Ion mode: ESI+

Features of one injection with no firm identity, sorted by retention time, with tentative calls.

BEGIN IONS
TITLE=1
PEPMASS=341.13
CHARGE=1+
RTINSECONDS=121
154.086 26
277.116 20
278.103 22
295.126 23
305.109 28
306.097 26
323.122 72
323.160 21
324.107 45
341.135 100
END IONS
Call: Reads as calcium adduct ion (CaC10H27N3O5S+).

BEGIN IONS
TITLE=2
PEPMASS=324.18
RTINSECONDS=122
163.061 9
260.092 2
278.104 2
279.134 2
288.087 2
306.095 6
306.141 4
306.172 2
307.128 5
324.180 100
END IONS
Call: No confident formula. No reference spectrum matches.

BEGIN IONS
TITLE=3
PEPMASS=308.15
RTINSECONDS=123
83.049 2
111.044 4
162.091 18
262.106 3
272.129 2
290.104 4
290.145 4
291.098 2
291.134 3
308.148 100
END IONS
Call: Reads as calcium adduct ion (CaC13H27NO3Na+).
